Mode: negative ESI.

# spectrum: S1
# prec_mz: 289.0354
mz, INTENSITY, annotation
137.0244, 222, C7H5O3-
202.0788, 184, 
245.0455, 999, C13H9O5- loss of CO2
$$$$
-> Ion C14H9O7-, likely [M-H]- of C14H10O7; structure open. Confidence 0.96.

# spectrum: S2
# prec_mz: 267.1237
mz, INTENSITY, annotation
202.0788, 270, 
223.1340, 701, C13H19O3- loss of CO2
267.1240, 999, C14H19O5- (precursor)
$$$$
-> Ion formula C14H19O5-; adduct and structure open. Confidence 0.99.

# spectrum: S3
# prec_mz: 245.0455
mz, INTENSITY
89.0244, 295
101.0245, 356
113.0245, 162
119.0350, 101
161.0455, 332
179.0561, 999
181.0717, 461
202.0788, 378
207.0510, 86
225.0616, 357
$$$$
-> Ion formula C13H9O5-; adduct and structure open. A better scan would help confirm this. Much of the strong signal is not assigned to this ion.

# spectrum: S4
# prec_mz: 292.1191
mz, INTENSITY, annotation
190.0510, 262, C10H8NO3-
248.1294, 525, C14H18NO3- loss of CO2
292.1193, 999, C15H18NO5- (precursor)
$$$$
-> Ion C15H18NO5-, likely [M-H]- of C15H19NO5; structure open. Confidence 0.94.

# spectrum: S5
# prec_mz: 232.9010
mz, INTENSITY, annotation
78.9189, 126, Br-
202.0788, 38, 
232.9013, 999, C7H3BrClO2- (precursor)
$$$$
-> Ion C7H3BrClO2-, likely [M-H]- of C7H4BrClO2; structure open. Confidence 0.96.
Candidates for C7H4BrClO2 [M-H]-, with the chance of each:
2-bromo-5-chlorobenzoic acid, O=C(O)c1cc(Cl)ccc1Br, p=8%
2-bromo-6-chlorobenzoic acid, O=C(O)c1c(Cl)cccc1Br, p=6%
not listed, p=86%

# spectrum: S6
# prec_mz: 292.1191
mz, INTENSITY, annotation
190.0509, 245, C10H8NO3-
248.1293, 517, C14H18NO3- loss of CO2
292.1192, 999, C15H18NO5- (precursor)
$$$$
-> Ion C15H18NO5-, likely [M-H]- of C15H19NO5; structure open. Confidence 0.94.

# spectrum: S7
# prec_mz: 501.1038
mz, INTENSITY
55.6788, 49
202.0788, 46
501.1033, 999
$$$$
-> Best ion formula, uncertain: C24H21O12-. A better scan would help confirm this.

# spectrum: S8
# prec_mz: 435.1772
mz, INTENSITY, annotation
176.0356, 422, C9H6NO3-
246.1139, 216, C14H16NO3-
435.1778, 999, C21H27N2O8- (precursor)
$$$$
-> Ion C21H27N2O8-, likely [M-H]- of C21H28N2O8; structure open. Likely class: Carboxylic acids and derivatives. A better scan would help confirm this. Confidence 0.89.

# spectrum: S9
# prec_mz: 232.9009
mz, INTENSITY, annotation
78.9189, 109, Br-
202.0788, 47, 
232.9012, 999, C7H3BrClO2- (precursor)
$$$$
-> Ion C7H3BrClO2-, likely [M-H]- of C7H4BrClO2; structure open. Confidence 0.96.
Candidates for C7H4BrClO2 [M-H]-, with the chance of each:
2-bromo-5-chlorobenzoic acid, O=C(O)c1cc(Cl)ccc1Br, p=8%
2-bromo-6-chlorobenzoic acid, O=C(O)c1c(Cl)cccc1Br, p=6%
not listed, p=86%

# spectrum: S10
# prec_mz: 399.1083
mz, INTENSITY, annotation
123.0453, 564, C7H7O2-
149.0245, 205, C8H5O3-
337.1086, 999, C20H17O5- loss of CH2O3
399.1090, 982, C21H19O8- (precursor)
$$$$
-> Ion C21H19O8-, likely [M-H]- of C21H20O8; structure open. Confidence 0.87.

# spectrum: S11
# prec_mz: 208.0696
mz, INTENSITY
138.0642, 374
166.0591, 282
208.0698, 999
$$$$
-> Ion formula C11H11O4-; adduct and structure open. What was isolated is the M+1 isotope of that ion.

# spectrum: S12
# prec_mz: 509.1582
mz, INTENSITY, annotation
117.0195, 468, C4H5O4-
202.0788, 574, 
473.1821, 999, C25H29O9- loss of HCl
509.1599, 675, C25H30ClO9- (precursor)
$$$$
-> Best ion formula, uncertain: C25H30ClO9-. Confidence 0.68.

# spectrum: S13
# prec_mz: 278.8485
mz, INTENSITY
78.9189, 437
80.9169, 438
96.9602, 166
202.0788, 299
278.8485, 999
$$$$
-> Reads as inorganic or metal-containing ion. Confidence 0.80.

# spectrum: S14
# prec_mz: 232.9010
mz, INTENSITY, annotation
78.9190, 104, Br-
202.0788, 50, 
232.9014, 999, C7H3BrClO2- (precursor)
$$$$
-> Ion C7H3BrClO2-, likely [M-H]- of C7H4BrClO2; structure open. Confidence 0.96.
Candidates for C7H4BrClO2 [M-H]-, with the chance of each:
2-bromo-5-chlorobenzoic acid, O=C(O)c1cc(Cl)ccc1Br, p=8%
2-bromo-6-chlorobenzoic acid, O=C(O)c1c(Cl)cccc1Br, p=6%
not listed, p=86%

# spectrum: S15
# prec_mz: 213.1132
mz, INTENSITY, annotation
151.1129, 145, C10H15O- loss of CH2O3
169.1235, 999, C10H17O2- loss of CO2
213.1132, 743, C11H17O4- (precursor)
$$$$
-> Ion C11H17O4-, likely [M-H]- of C11H18O4; structure open. Confidence 1.00.

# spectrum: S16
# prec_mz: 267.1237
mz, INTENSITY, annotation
202.0788, 57, 
223.1340, 361, C13H19O3- loss of CO2
267.1239, 999, C14H19O5- (precursor)
$$$$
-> Ion formula C14H19O5-; adduct and structure open. Confidence 0.99.

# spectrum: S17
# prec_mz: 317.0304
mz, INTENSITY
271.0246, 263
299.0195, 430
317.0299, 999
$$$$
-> Ion formula C15H9O8-; adduct and structure open. Confidence 1.00.

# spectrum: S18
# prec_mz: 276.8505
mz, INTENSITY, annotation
78.9190, 141, Br-
202.0788, 39, 
276.8508, 999, C7H3Br2O2- (precursor)
$$$$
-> Ion C7H3Br2O2-, likely [M-H]- of C7H4Br2O2; structure open. Confidence 0.99.
Candidates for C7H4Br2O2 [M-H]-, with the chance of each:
3,5-dibromo-4-hydroxybenzaldehyde, O=Cc1cc(Br)c(O)c(Br)c1, p=30%
3,5-dibromosalicylaldehyde, O=Cc1cc(Br)cc(Br)c1O, p=8%
2,3-dibromo-5-hydroxybenzaldehyde, O=Cc1cc(O)cc(Br)c1Br, p=6%
2,4-dibromo-5-hydroxybenzaldehyde, O=Cc1cc(O)c(Br)cc1Br, p=5%
3,7-dibromo-2-hydroxycyclohepta-2,4,6-trien-1-one, O=c1c(Br)cccc(Br)c1O, p=3%
not listed, p=48%

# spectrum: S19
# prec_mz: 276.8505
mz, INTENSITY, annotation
78.9189, 121, Br-
202.0788, 27, 
276.8506, 999, C7H3Br2O2- (precursor)
$$$$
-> Ion C7H3Br2O2-, likely [M-H]- of C7H4Br2O2; structure open. Confidence 0.99.
Candidates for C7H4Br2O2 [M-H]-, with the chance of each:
3,5-dibromo-4-hydroxybenzaldehyde, O=Cc1cc(Br)c(O)c(Br)c1, p=30%
3,5-dibromosalicylaldehyde, O=Cc1cc(Br)cc(Br)c1O, p=8%
2,3-dibromo-5-hydroxybenzaldehyde, O=Cc1cc(O)cc(Br)c1Br, p=6%
2,4-dibromo-5-hydroxybenzaldehyde, O=Cc1cc(O)c(Br)cc1Br, p=5%
3,7-dibromo-2-hydroxycyclohepta-2,4,6-trien-1-one, O=c1c(Br)cccc(Br)c1O, p=3%
not listed, p=48%

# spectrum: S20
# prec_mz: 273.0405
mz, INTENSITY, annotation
137.0245, 118, C7H5O3-
258.0169, 143, 
273.0407, 999, C14H9O6- (precursor)
$$$$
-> Ion formula C14H9O6-; adduct and structure open. A better scan would help confirm this. Confidence 0.98.

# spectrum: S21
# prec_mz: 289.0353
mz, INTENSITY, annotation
137.0245, 211, C7H5O3-
202.0788, 161, 
245.0455, 999, C13H9O5- loss of CO2
$$$$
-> Ion C14H9O7-, likely [M-H]- of C14H10O7; structure open. Confidence 0.96.

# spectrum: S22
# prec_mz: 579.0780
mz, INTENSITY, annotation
137.0246, 112, C7H5O3-
245.0457, 999, C13H9O5-
289.0356, 131, C14H9O7-
$$$$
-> Ion formula C28H19O14-; adduct and structure open. Confidence 0.99.
Candidates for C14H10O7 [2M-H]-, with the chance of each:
Citromycetin, Cc1cc(=O)c2c(o1)-c1c(cc(O)c(O)c1C(=O)O)OC2, p=17%
not listed, p=83%

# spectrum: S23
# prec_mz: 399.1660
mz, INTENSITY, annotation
245.1546, 886, C16H21O2-
289.1444, 851, C17H21O4-
353.0673, 585, 
381.1551, 678, C19H25O8- loss of H2O
399.1654, 999, C19H27O9- (precursor)
$$$$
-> Best ion formula, uncertain: C19H27O9-. Confidence 0.71.
Candidates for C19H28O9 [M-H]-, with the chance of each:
O=C(O)CCC1(CCC(=O)O)CCCCC(CCC(=O)O)(CCC(=O)O)C1=O, p=28%
not listed, p=72%

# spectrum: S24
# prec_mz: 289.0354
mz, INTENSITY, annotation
137.0244, 205, C7H5O3-
245.0456, 999, C13H9O5- loss of CO2
$$$$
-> Ion C14H9O7-, likely [M-H]- of C14H10O7; structure open. Confidence 0.96.

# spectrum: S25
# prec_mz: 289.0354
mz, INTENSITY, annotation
137.0244, 690, C7H5O3-
202.0788, 307, 
245.0453, 999, C13H9O5- loss of CO2
$$$$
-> Ion C14H9O7-, likely [M-H]- of C14H10O7; structure open. Confidence 0.96.

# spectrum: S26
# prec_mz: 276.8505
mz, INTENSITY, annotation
78.9190, 957, Br-
202.0788, 58, 
276.8507, 999, C7H3Br2O2- (precursor)
$$$$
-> Ion C7H3Br2O2-, likely [M-H]- of C7H4Br2O2; structure open. Confidence 0.99.
Candidates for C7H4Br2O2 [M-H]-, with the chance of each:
3,5-dibromo-4-hydroxybenzaldehyde, O=Cc1cc(Br)c(O)c(Br)c1, p=30%
3,5-dibromosalicylaldehyde, O=Cc1cc(Br)cc(Br)c1O, p=8%
2,3-dibromo-5-hydroxybenzaldehyde, O=Cc1cc(O)cc(Br)c1Br, p=6%
2,4-dibromo-5-hydroxybenzaldehyde, O=Cc1cc(O)c(Br)cc1Br, p=5%
3,7-dibromo-2-hydroxycyclohepta-2,4,6-trien-1-one, O=c1c(Br)cccc(Br)c1O, p=3%
not listed, p=48%

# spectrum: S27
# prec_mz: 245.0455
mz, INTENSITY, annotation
202.0788, 54, 
217.0508, 70, C12H9O4- loss of CO
245.0458, 999, C13H9O5- (precursor)
$$$$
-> Ion C13H9O5-, likely [M-H]- of C13H10O5; structure open. Confidence 1.00.
Candidates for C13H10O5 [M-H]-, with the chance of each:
7-acetyl-4,8-dihydroxy-6-methylnaphthalene-1,2-dione, CC(=O)c1c(C)cc2c(c1O)C(=O)C(=O)C=C2O, p=12%
Citromycin, Cc1cc(=O)c2c(o1)-c1cc(O)c(O)cc1OC2, p=4%
not listed, p=84%

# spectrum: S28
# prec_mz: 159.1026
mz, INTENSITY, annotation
111.0817, 33, 
113.0974, 961, C7H13O- loss of CH2O2
159.1028, 999, C8H15O3- (precursor)
$$$$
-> Ion formula C8H15O3-; adduct and structure open. Confidence 1.00.

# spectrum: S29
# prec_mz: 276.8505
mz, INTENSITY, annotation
78.9189, 125, Br-
202.0788, 40, 
276.8507, 999, C7H3Br2O2- (precursor)
$$$$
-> Ion C7H3Br2O2-, likely [M-H]- of C7H4Br2O2; structure open. Confidence 0.99.
Candidates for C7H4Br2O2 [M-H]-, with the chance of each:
3,5-dibromo-4-hydroxybenzaldehyde, O=Cc1cc(Br)c(O)c(Br)c1, p=30%
3,5-dibromosalicylaldehyde, O=Cc1cc(Br)cc(Br)c1O, p=8%
2,3-dibromo-5-hydroxybenzaldehyde, O=Cc1cc(O)cc(Br)c1Br, p=6%
2,4-dibromo-5-hydroxybenzaldehyde, O=Cc1cc(O)c(Br)cc1Br, p=5%
3,7-dibromo-2-hydroxycyclohepta-2,4,6-trien-1-one, O=c1c(Br)cccc(Br)c1O, p=3%
not listed, p=48%

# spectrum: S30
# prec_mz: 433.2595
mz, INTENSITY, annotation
150.0686, 380, C9H10O2-•
194.0584, 593, C10H10O4-•
433.2595, 999, C25H37O6- (precursor)
$$$$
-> Best ion formula, uncertain: C25H37O6-. Likely class: Prenol lipids. Confidence 0.68.

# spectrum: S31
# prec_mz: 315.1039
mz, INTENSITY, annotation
96.9601, 171, HO4S-
279.1273, 999, C12H23O5S- loss of HCl
315.1043, 893, C12H24ClO5S- (precursor)
$$$$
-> Best ion formula, uncertain: C12H24ClO5S-. Confidence 0.57.

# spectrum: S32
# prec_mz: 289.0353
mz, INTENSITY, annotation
137.0246, 218, C7H5O3-
202.0788, 200, 
245.0458, 999, C13H9O5- loss of CO2
$$$$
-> Ion C14H9O7-, likely [M-H]- of C14H10O7; structure open. Confidence 0.96.

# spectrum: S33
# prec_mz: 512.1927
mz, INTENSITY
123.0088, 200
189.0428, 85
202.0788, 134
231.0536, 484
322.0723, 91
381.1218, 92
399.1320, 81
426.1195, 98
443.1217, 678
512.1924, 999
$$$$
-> Tentative formulas, best first: C27H30NO9- (score 0.90, explains 100%). The first would be C27H31NO9 as [M-H]-. Assuming C27H30NO9-: fragment formulas: 426.1195 C22H20NO8-, 322.0723 C18H12NO5-.

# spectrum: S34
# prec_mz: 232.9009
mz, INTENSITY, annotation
78.9190, 777, Br-
202.0788, 79, 
232.9013, 999, C7H3BrClO2- (precursor)
$$$$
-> Ion C7H3BrClO2-, likely [M-H]- of C7H4BrClO2; structure open. Confidence 0.96.
Candidates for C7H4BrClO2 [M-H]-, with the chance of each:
2-bromo-5-chlorobenzoic acid, O=C(O)c1cc(Cl)ccc1Br, p=8%
2-bromo-6-chlorobenzoic acid, O=C(O)c1c(Cl)cccc1Br, p=6%
not listed, p=86%
